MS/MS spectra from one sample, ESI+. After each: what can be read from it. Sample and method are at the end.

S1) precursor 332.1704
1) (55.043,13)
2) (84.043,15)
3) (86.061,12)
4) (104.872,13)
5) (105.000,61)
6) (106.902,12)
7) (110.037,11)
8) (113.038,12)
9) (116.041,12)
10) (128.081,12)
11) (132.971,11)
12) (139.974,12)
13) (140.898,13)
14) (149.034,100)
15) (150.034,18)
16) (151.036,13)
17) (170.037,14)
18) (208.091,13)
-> By mass alone: 113.038 C9H5+, 86.061 C4H8NO+. RT = 123 s

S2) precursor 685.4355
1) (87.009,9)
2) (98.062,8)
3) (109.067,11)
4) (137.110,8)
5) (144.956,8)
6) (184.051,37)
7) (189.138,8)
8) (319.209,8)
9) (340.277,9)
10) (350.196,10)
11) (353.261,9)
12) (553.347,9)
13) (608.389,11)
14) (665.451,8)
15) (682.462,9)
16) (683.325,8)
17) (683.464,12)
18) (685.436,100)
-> The ion is C42H63NaO4P+. This ion alone may not settle the call. RT = 422 s

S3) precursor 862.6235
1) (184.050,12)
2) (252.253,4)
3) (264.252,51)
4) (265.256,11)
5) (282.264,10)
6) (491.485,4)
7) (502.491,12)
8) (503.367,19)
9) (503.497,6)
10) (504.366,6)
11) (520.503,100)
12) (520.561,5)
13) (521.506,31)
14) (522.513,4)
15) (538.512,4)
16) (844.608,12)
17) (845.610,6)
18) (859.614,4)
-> The ion is C46H88NO13+. This scan alone may not settle the call. RT = 411 s

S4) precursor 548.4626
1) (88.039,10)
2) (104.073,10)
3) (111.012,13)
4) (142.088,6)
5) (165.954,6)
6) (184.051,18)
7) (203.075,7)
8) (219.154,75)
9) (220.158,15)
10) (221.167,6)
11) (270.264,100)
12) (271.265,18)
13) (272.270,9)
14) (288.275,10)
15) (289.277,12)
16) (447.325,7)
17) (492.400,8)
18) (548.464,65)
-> By mass alone: 88.039 C3H6NO2+. RT = 374 s

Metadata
Species: Homo sapiens
Acquired on: maXis
Material: sputum
Method: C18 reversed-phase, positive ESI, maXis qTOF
Data set: Cross Sectional CF Sputum Samples
